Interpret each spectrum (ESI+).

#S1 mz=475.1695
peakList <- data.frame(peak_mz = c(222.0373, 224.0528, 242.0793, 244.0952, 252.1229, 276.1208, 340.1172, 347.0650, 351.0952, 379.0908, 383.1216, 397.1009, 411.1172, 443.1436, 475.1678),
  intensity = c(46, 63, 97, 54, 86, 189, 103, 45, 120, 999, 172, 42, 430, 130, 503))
Mass differences fit CH4O to 443.1436. Candidate ion formulas, none certain: C21H28N2NaO9+ (score 0.12, explains 95%). Retention 150 s.

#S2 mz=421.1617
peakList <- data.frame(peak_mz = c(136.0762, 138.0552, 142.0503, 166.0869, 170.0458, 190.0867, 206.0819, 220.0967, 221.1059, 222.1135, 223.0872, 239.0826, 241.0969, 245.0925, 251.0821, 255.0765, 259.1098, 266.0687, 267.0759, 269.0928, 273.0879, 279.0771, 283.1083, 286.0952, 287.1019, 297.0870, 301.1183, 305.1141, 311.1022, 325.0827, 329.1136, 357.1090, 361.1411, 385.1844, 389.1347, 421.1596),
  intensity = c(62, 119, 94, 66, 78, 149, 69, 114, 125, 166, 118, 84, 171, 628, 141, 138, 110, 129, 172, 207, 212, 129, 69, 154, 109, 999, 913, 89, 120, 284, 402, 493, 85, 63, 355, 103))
Reads as metal adduct ion. Retention 150 s.

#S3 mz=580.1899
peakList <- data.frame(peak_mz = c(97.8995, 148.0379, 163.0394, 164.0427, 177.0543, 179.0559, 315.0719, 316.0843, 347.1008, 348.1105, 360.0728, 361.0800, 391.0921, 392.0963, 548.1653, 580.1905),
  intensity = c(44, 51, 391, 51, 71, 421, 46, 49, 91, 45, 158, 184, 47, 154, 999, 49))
Not annotated. Retention 152 s.

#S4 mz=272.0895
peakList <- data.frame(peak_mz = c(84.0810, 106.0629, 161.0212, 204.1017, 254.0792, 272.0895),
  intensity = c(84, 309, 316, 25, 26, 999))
Likely formula C13H15NO4 ([M+Na]+, ion C13H15NNaO4+). Retention 153 s.
Peak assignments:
272.0895: C13H15NNaO4+ (precursor)
254.0792: C13H13NNaO3+ (H2O lost)
204.1017: C12H14NO2+ (CHNaO2 lost)
161.0212: C7H6NaO3+
106.0629: C5H9NNa+
84.0810: C5H10N+
Chance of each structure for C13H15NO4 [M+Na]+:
0.17 1-(3-hydroxybenzoyl)piperidine-2-carboxylic acid, O=C(O)C1CCCCN1C(=O)c1cccc(O)c1
0.83 none of these

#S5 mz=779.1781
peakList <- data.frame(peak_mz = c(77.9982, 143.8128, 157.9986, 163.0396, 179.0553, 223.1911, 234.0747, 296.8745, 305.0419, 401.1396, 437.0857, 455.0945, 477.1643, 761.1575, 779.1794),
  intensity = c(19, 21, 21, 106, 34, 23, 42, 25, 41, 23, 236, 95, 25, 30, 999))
[M+Na]+ of C36H36O18; a weak lead is Isovitexin 7-O-(6'''-caffeoyl)-glucopyranoside, O=C(C=Cc1ccc(O)c(O)c1)OCC1OC(Oc2cc3oc(-c4ccc(O)cc4)cc(=O)c3c(O)c2C2OC(CO)C(O)C(O)C2O)C(O)C(O)C1O or something close to it. Class: Flavonoids. This scan alone may not settle the call. Retention 153 s.
Peak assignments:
779.1794: C36H36NaO18+ (precursor)
455.0945: C21H20NaO10+
401.1396: C25H21O5+
305.0419: C16H10NaO5+
179.0553: C6H11O6+
163.0396: C9H7O3+
Chance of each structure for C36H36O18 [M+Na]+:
0.11 Isovitexin 7-O-(6'''-caffeoyl)-glucopyranoside, O=C(C=Cc1ccc(O)c(O)c1)OCC1OC(Oc2cc3oc(-c4ccc(O)cc4)cc(=O)c3c(O)c2C2OC(CO)C(O)C(O)C2O)C(O)C(O)C1O
0.05 O=C(C=Cc1ccc(O)c(O)c1)OCC1OC(OC2C(c3c(O)cc4oc(-c5ccc(O)cc5)cc(=O)c4c3O)OC(CO)C(O)C2O)C(O)C(O)C1O
0.84 none of these

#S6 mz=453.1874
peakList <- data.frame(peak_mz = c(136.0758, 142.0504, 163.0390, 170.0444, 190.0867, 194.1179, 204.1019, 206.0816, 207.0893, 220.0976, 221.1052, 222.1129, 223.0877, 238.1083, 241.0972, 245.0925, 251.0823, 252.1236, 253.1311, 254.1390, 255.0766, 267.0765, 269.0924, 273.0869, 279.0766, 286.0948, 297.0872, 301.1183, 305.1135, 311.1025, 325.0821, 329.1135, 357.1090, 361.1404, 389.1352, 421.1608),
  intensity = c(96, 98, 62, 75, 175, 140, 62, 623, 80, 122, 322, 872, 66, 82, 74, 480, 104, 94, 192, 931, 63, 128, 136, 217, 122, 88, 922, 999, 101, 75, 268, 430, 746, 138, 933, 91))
Best ion formula, uncertain: C21H29N2O9+. Retention 151 s.
Peak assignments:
421.1608: C20H25N2O8+ (CH4O lost)
389.1352: C19H21N2O7+ (C2H8O2 lost)
361.1404: C18H21N2O6+ (C3H8O3 lost)
357.1090: C18H17N2O6+ (C3H12O3 lost)
305.1135: C15H17N2O5+
301.1183: C16H17N2O4+
273.0869: C14H13N2O4+
254.1390: C13H20NO4+
253.1311: C13H19NO4+•
252.1236: C13H18NO4+
245.0925: C13H13N2O3+
241.0972: C14H13N2O2+
238.1083: C12H16NO4+
223.0877: C14H11N2O+
222.1129: C12H16NO3+
221.1052: C12H15NO3+•
220.0976: C12H14NO3+
206.0816: C11H12NO3+
204.1019: C12H14NO2+
194.1179: C11H16NO2+
190.0867: C11H12NO2+
170.0444: C7H8NO4+
163.0390: C9H7O3+
142.0504: C6H8NO3+
136.0758: C8H10NO+

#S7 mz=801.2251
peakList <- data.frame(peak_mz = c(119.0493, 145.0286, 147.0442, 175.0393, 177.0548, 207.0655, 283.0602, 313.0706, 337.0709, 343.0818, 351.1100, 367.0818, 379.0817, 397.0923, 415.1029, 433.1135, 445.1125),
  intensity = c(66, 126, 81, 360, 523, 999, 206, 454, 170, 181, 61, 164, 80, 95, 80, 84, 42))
[M+H]+ of C38H40O19; a weak lead is 6'''-O-Sinapoylsaponarin, COc1cc(C=CC(=O)OCC2OC(Oc3cc4oc(-c5ccc(O)cc5)cc(=O)c4c(O)c3C3OC(CO)C(O)C(O)C3O)C(O)C(O)C2O)cc(OC)c1O or something close to it. Class: Flavonoids. Retention 157 s.
Peak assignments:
445.1125: C22H21O10+
433.1135: C21H21O10+
415.1029: C21H19O9+
397.0923: C21H17O8+
379.0817: C21H15O7+
367.0818: C20H15O7+
343.0818: C18H15O7+
337.0709: C19H13O6+
313.0706: C17H13O6+
283.0602: C16H11O5+
207.0655: C11H11O4+
177.0548: C10H9O3+
175.0393: C10H7O3+
147.0442: C9H7O2+
145.0286: C9H5O2+
119.0493: C8H7O+
Chance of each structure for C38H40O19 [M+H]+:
0.15 6'''-O-Sinapoylsaponarin, COc1cc(C=CC(=O)OCC2OC(Oc3cc4oc(-c5ccc(O)cc5)cc(=O)c4c(O)c3C3OC(CO)C(O)C(O)C3O)C(O)C(O)C2O)cc(OC)c1O
0.09 2''-O-(6-sinapoylglucosyl)isovitexin, COc1cc(C=CC(=O)OCC2OC(OC3C(c4c(O)cc5oc(-c6ccc(O)cc6)cc(=O)c5c4O)OC(CO)C(O)C3O)C(O)C(O)C2O)cc(OC)c1O
0.76 none of these

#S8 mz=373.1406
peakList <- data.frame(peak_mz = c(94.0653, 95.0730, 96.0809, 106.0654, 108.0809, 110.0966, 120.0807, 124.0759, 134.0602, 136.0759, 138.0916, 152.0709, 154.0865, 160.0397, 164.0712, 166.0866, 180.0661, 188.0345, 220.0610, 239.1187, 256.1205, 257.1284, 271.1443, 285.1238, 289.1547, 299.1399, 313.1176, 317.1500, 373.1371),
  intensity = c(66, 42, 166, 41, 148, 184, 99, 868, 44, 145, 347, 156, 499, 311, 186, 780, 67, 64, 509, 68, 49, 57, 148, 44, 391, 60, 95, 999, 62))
Reads as metal adduct ion. Retention 156 s.

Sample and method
Species: Cucumis melo (melon)
Instrument: Q Exactive
Treatment: co-inoculation Pseudomonas chlororaphis 1606 + Bacillus subtilis 3610
Material: leaves
Time: 5 days
Project: bacterized leaves
Keywords: Leaves changes after bacterization
